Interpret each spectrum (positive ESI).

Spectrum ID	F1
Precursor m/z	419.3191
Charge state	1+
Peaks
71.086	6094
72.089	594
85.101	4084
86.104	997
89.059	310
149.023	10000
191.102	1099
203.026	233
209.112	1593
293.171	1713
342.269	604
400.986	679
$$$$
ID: [M+H]+ of C26H42O4; probably Diisononyl phthalate, CC(C)CCCCCCOC(=O)c1ccccc1C(=O)OCCCCCCC(C)C or a near isomer. Likely class: Benzene and substituted derivatives. Estimated probability 0.80. tR 5.2 min.
Fragment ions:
- 71.086 = C5H11+
- 85.101 = C6H13+
- 149.023 = C8H5O3+
Candidates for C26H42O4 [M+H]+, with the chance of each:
- 0.40 Diisononyl phthalate, CC(C)CCCCCCOC(=O)c1ccccc1C(=O)OCCCCCCC(C)C
- 0.09 Bis(3,5,5-trimethylhexyl) phthalate, CC(CCOC(=O)c1ccccc1C(=O)OCCC(C)CC(C)(C)C)CC(C)(C)C
- 0.05 bis(2,4-dimethylheptyl) benzene-1,2-dicarboxylate, CCCC(C)CC(C)COC(=O)c1ccccc1C(=O)OCC(C)CC(C)CCC
- 0.04 Dinonyl phthalate, CCCCCCCCCOC(=O)c1ccccc1C(=O)OCCCCCCCCC
- 0.42 none of these

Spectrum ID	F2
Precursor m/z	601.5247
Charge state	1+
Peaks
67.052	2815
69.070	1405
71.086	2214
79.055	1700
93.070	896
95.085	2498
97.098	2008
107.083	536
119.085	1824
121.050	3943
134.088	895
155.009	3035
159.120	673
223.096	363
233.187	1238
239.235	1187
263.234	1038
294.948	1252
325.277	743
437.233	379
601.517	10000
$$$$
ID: Tentative composition C39H69O4+. tR 5.8 min.
Fragment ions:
- 69.070 = C5H9+
- 71.086 = C5H11+
- 79.055 = C6H7+
- 93.070 = C7H9+
- 95.085 = C7H11+
- 119.085 = C9H11+
- 121.050 = C4H9O4+
- 223.096 = C12H15O4+
- 239.235 = C16H31O+
- 601.517 = C39H69O4+ precursor

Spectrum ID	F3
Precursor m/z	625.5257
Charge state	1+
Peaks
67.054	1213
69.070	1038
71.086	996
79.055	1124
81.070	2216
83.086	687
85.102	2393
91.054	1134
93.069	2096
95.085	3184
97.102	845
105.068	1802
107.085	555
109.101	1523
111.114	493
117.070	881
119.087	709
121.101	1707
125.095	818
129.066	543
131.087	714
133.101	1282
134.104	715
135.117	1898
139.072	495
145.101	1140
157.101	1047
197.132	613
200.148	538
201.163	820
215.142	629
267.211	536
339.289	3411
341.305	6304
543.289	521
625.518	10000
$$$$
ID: Tentative composition C41H69O4+. This scan alone may not settle the call. Estimated probability 0.69. tR 5.7 min.
Fragment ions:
- 67.054 = C5H7+
- 69.070 = C5H9+
- 71.086 = C5H11+
- 79.055 = C6H7+
- 81.070 = C6H9+
- 83.086 = C6H11+
- 85.102 = C6H13+
- 91.054 = C7H7+
- 93.069 = C7H9+
- 95.085 = C7H11+
- 107.085 = C8H11+
- 109.101 = C8H13+
- 117.070 = C9H9+
- 121.101 = C9H13+
- 133.101 = C10H13+
- 135.117 = C10H15+
- 145.101 = C11H13+
- 157.101 = C12H13+
- 197.132 = C15H17+
- 201.163 = C15H21+
- 215.142 = C15H19O+
- 267.211 = C20H27+
- 339.289 = C21H39O3+
- 341.305 = C21H41O3+
- 625.518 = C41H69O4+ precursor

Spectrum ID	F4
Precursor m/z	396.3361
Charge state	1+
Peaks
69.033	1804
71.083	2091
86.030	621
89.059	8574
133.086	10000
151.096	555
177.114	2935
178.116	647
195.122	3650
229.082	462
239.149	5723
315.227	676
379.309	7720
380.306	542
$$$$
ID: [M+NH4]+ of C20H42O6; a weak lead is 2-[2-[2-[2-(2-decoxyethoxy)ethoxy]ethoxy]ethoxy]ethanol, CCCCCCCCCCOCCOCCOCCOCCOCCO or something close to it. Likely class: Organooxygen compounds. Estimated probability 0.52. tR 5.6 min.
Fragment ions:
- 69.033 = C4H5O+
- 89.059 = C4H9O2+
- 133.086 = C6H13O3+
- 151.096 = C6H15O4+
- 195.122 = C8H19O5+
- 239.149 = C10H23O6+
Candidates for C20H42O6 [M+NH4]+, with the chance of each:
- 0.34 2-[2-[2-[2-(2-decoxyethoxy)ethoxy]ethoxy]ethoxy]ethanol, CCCCCCCCCCOCCOCCOCCOCCOCCO
- 0.06 CCCCC(C)CCCCOCCOCCOCCOCCOCCO
- 0.04 CCCCCC(CCC)COCCOCCOCCOCCOCCO
- 0.56 none of these

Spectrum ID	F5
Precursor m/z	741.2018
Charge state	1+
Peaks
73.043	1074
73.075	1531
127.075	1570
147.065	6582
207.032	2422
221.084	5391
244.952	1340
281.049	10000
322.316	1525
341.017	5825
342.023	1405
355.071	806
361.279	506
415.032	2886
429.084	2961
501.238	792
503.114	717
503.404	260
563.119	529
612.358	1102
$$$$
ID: Likely siloxane background ion. Estimated probability 0.95. tR 5.4 min.

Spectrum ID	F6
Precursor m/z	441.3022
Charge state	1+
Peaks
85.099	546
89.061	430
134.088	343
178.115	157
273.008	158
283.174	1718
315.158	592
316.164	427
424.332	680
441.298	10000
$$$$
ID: Composition C26H42NaO4+; not identified further. Another ion of the same compound would help confirm this. tR 5.3 min.

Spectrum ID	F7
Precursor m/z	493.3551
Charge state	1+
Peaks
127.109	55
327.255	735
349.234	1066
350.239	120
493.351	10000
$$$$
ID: Tentative composition C27H50NaO6+. tR 5.5 min.
Fragment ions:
- 327.255 = C19H35O4+
- 349.234 = C19H34NaO4+
- 493.351 = C27H50NaO6+ precursor

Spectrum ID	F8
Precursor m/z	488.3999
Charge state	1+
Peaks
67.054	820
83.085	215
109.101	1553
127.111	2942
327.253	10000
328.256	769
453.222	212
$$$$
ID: Tentative composition C27H54NO6+. tR 5.4 min.
Fragment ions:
- 67.054 = C5H7+
- 109.101 = C8H13+
- 127.111 = C8H15O+
- 327.253 = C19H35O4+

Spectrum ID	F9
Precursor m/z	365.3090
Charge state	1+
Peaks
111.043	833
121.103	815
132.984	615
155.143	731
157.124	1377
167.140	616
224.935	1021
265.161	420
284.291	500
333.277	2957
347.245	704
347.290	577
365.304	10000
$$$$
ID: Composition C23H41O3+; not identified further. This scan alone may not settle the call. tR 5.5 min.

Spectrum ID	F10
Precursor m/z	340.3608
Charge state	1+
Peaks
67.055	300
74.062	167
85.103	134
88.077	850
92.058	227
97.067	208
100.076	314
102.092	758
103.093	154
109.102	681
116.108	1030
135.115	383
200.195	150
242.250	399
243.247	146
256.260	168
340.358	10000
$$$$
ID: Ion C22H46NO+, likely [M+H]+ of C22H45NO; structure open. This scan alone may not settle the call. Estimated probability 0.82. tR 5.8 min.
Fragment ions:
- 67.055 = C5H7+
- 100.076 = C5H10NO+
- 102.092 = C5H12NO+
- 109.102 = C8H13+
- 116.108 = C6H14NO+
- 340.358 = C22H46NO+ precursor
Candidates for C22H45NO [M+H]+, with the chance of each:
- 0.32 Docosanamide, CCCCCCCCCCCCCCCCCCCCCC(N)=O
- 0.68 none of these

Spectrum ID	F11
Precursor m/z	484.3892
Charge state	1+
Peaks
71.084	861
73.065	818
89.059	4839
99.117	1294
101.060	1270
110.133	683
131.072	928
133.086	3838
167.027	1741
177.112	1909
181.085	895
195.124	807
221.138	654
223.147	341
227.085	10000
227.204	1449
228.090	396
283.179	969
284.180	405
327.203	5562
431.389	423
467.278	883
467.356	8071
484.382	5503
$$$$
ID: Composition C24H54NO8+; not identified further. Likely class: Organooxygen compounds. Estimated probability 1.00. tR 5.5 min.
Fragment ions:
- 73.065 = C4H9O+
- 89.059 = C4H9O2+
- 99.117 = C7H15+
- 101.060 = C5H9O2+
- 133.086 = C6H13O3+
- 177.112 = C8H17O4+
- 181.085 = C10H13O3+
- 221.138 = C10H21O5+
- 327.203 = C14H31O8+
- 467.356 = C24H51O8+
- 484.382 = C24H54NO8+ precursor

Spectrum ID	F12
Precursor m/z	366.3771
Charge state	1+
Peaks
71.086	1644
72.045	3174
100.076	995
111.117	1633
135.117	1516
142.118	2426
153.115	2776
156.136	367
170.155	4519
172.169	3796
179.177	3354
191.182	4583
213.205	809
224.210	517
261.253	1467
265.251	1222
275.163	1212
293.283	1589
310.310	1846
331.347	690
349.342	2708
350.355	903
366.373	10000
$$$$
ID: Losses from the precursor: C4H8 to 310.310. Fragments with one fitting formula: 135.117 C10H15+, 111.117 C8H15+, 72.045 C3H6NO+, 71.086 C5H11+. tR 5.8 min.

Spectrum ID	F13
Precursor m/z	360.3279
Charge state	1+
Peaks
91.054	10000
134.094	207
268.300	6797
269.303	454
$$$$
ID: A weak lead: FA 22:1 amide, C22H43NO, [M+Na]+. Another ion of the same compound would help confirm this. Estimated probability 0.63. tR 5.4 min.
Fragment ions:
- 91.054 = C7H7+
- 268.300 = C18H38N+

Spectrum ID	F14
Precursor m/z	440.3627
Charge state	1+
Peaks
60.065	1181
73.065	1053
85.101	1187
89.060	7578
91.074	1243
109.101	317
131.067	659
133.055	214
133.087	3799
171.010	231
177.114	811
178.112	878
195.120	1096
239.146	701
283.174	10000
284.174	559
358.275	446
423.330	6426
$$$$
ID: [M+NH4]+ of C22H46O7; a weak lead is CCCCCCCCCCOCCOCCOCCOCCOCCOCCO or something close to it. Likely class: Organooxygen compounds. Estimated probability 0.51. tR 5.8 min.
Fragment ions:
- 73.065 = C4H9O+
- 85.101 = C6H13+
- 89.060 = C4H9O2+
- 133.087 = C6H13O3+
- 283.174 = C12H27O7+
- 423.330 = C22H47O7+
Candidates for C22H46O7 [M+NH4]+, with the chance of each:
- 0.42 CCCCCCCCCCOCCOCCOCCOCCOCCOCCO
- 0.05 CCCCCCCCC(C)OCCOCCOCCOCCOCCOCCO (in silico)
- 0.05 CCCCCC(CCC)COCCOCCOCCOCCOCCOCCO
- 0.48 none of these

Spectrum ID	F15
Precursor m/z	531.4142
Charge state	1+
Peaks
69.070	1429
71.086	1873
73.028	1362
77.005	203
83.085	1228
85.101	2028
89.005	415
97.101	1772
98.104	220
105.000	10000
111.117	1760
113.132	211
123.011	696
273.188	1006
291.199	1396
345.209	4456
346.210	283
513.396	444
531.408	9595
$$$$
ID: [M+H]+ of C30H58O5S; probably CCCCCCCCCCCCOC(=O)CCSCCC(=O)OCCCCCCC(O)CCCCC or a near isomer. Likely class: Carboxylic acids and derivatives. Estimated probability 0.83. tR 5.9 min.
Fragment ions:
- 69.070 = C5H9+
- 71.086 = C5H11+
- 73.028 = C3H5O2+
- 83.085 = C6H11+
- 85.101 = C6H13+
- 89.005 = C3H5OS+
- 97.101 = C7H13+
- 105.000 = C3H5O2S+
- 111.117 = C8H15+
- 123.011 = C3H7O3S+
- 273.188 = C15H29O2S+
- 291.199 = C15H31O3S+
- 345.209 = C18H33O4S+
- 513.396 = C30H57O4S+
- 531.408 = C30H59O5S+ precursor
Candidates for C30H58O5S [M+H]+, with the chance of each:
- 0.30 Didodecyl 3,3'-sulphinylbispropionate, CCCCCCCCCCCCOC(=O)CC[S+]([O-])CCC(=O)OCCCCCCCCCCCC
- 0.05 CCCCCCCCCCCCOC(=O)CCSCCC(=O)OCCCCCCC(O)CCCCC
- 0.04 CCCCCCCCCCCCOC(=O)CCSCC(O)C(=O)OCCCCCCCCCCCC
- 0.03 CC(C)CCCCCCCCCOC(=O)CC[S+]([O-])CCC(=O)OCCCCCCCCCC(C)C (in silico)
- 0.03 CCCCCCCCCCCCOC(=O)CCSCCC(=O)OCCCCCCCCCCCCO (in silico)
- 0.55 none of these

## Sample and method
MS platform: 6560 Q-TOF LC/MS
Study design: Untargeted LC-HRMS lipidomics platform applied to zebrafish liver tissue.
Run type: pooled QC
Project: Lipidomics of zebrafish liver tissues
